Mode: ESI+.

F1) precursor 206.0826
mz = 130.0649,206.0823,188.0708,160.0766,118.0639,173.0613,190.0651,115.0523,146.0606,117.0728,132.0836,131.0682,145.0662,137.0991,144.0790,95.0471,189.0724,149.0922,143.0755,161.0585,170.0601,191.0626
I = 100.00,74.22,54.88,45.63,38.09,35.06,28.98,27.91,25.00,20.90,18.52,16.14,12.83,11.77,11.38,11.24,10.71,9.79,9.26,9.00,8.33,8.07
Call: Likely formula C11H11NO3 ([M+H]+, ion C11H12NO3+). This scan alone may not settle the call. Estimated probability 0.83. RT 174 s.
Possible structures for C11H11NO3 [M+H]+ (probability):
0.32 Indolelactic acid, O=C(O)C(O)Cc1c[nH]c2ccccc12
0.68 something else
Peak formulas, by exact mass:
m/z 206.0823 C11H12NO3+ (precursor)
m/z 188.0708 C11H10NO2+ (loss of H2O)
m/z 170.0601 C11H8NO+ (loss of 2 H2O)
m/z 160.0766 C10H10NO+ (loss of CH2O2)
m/z 146.0606 C9H8NO+ (loss of C2H4O2)
m/z 145.0662 C10H9O+ (loss of CH3NO2)
m/z 130.0649 C9H8N+ (loss of C2H4O3)

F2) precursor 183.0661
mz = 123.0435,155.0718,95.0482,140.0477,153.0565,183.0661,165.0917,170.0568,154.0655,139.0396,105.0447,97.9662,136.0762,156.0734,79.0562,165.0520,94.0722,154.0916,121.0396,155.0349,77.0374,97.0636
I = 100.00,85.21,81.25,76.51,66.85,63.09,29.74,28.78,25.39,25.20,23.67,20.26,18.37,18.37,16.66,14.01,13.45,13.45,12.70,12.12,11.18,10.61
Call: Composition C9H11O4+; not identified further. This scan alone may not settle the call. RT 173 s.

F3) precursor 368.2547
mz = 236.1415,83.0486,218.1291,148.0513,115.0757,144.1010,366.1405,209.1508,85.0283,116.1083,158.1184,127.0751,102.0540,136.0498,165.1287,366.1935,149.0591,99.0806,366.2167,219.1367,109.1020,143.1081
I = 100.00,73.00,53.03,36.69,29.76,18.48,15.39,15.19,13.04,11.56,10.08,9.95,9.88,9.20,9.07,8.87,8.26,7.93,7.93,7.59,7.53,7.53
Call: Fragments with one fitting formula: 165.1287 C11H17O+, 158.1184 C8H16NO2+, 143.1081 C8H15O2+, 116.1083 C6H14NO+, 109.1020 C8H13+, 85.0283 C4H5O2+. No confident formula. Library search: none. RT 173 s.

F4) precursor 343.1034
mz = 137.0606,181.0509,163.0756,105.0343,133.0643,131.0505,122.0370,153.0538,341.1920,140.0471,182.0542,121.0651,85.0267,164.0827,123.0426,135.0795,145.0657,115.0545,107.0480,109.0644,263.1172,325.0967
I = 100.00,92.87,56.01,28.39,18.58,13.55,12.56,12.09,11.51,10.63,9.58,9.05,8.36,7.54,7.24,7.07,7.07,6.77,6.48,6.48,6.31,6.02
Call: [M+H-H2O]+ of C15H20O10; a weak lead is COc1cc(C(=O)OCC2OC(O)C(O)C(O)C2O)cc(OC)c1O or something close to it. Estimated probability 0.51. RT 171 s.
Possible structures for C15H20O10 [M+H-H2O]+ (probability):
0.31 COc1cc(C(=O)OCC2OC(O)C(O)C(O)C2O)cc(OC)c1O
0.09 Benzoic acid + 1O, 2MeO, O-Hex, COc1cc(C(=O)OC2OC(CO)C(O)C(O)C2O)cc(OC)c1O
0.07 Glucosyringic acid, COc1cc(C(=O)O)cc(OC)c1OC1OC(CO)C(O)C(O)C1O
0.03 COc1cc(C(=O)OC2C(O)OC(CO)C(O)C2O)cc(OC)c1O
0.50 something else
Peak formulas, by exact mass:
m/z 181.0509 C9H9O4+ (loss of C6H10O5)
m/z 163.0756 C10H11O2+ (loss of C5H8O7)
m/z 145.0657 C10H9O+ (loss of C5H10O8)
m/z 140.0471 C7H8O3+•
m/z 137.0606 C8H9O2+
m/z 133.0643 C9H9O+
m/z 131.0505 C9H7O+
m/z 122.0370 C7H6O2+•
m/z 121.0651 C8H9O+
m/z 115.0545 C9H7+
m/z 109.0644 C7H9O+
m/z 105.0343 C7H5O+

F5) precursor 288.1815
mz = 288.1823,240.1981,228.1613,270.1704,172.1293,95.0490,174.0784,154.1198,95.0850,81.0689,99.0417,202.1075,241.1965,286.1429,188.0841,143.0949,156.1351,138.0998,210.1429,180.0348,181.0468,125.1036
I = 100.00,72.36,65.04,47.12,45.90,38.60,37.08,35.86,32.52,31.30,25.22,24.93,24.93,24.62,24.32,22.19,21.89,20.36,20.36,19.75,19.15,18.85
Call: Likely formula C14H25NO5 ([M+H]+, ion C14H26NO5+). RT 172 s.

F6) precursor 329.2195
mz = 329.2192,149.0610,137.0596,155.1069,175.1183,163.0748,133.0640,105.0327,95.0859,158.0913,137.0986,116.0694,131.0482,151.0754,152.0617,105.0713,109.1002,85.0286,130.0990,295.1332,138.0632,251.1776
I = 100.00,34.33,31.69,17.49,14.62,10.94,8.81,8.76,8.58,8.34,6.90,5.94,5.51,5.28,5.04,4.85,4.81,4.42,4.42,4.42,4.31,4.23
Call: Likely formula C15H28N4O4 ([M+H]+, ion C15H29N4O4+). Estimated probability 0.83. RT 171 s.
Peak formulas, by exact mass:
m/z 329.2192 C15H29N4O4+ (precursor)
m/z 251.1776 C14H23N2O2+ (loss of CH6N2O2)
m/z 155.1069 C9H15O2+ (loss of C6H14N4O2)
m/z 152.0617 C12H8+•
m/z 151.0754 C9H11O2+ (loss of C6H18N4O2)
m/z 149.0610 C9H9O2+ (loss of C6H20N4O2)
m/z 137.0596 C8H9O2+ (loss of C7H20N4O2)
m/z 133.0640 C7H7N3+•
m/z 131.0482 C7H5N3+•
m/z 105.0327 C5H3N3+•
m/z 95.0859 C7H11+
m/z 85.0286 C4H5O2+

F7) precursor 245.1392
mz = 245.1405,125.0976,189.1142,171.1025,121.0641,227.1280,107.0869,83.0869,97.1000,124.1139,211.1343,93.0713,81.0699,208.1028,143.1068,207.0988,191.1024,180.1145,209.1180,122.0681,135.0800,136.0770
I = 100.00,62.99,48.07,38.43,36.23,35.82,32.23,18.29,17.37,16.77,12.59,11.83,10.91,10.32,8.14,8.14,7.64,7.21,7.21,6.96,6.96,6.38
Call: Composition C12H21O5+; not identified further. This scan alone may not settle the call. RT 174 s.

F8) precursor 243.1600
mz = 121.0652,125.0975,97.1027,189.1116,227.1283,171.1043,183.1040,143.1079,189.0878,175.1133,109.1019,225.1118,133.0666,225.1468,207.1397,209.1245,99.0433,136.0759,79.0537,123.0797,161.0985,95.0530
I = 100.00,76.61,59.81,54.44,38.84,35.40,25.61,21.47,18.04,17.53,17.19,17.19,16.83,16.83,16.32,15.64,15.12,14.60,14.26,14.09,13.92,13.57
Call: Ion formula probably C13H23O4+. Estimated probability 0.86. RT 174 s.
Peak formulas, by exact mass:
m/z 227.1283 C12H19O4+ (loss of CH4)
m/z 207.1397 C13H19O2+ (loss of 2 H2O)
m/z 189.1116 C9H17O4+ (loss of C4H6)
m/z 175.1133 C12H15O+ (loss of CH8O3)
m/z 143.1079 C8H15O2+ (loss of C5H8O2)
m/z 125.0975 C8H13O+ (loss of C5H10O3)
m/z 121.0652 C8H9O+ (loss of C5H14O3)
m/z 109.1019 C8H13+ (loss of C5H10O4)
m/z 99.0433 C5H7O2+ (loss of C8H16O2)
m/z 79.0537 C6H7+ (loss of C7H16O4)

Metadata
Source: Homo sapiens
MS platform: maXis
This injection: material: stool; recent antibiotic use: <1 week; extract: ethanol extraction
Dataset: CMI - UVA Fecal Metabolomics 10.11.2018
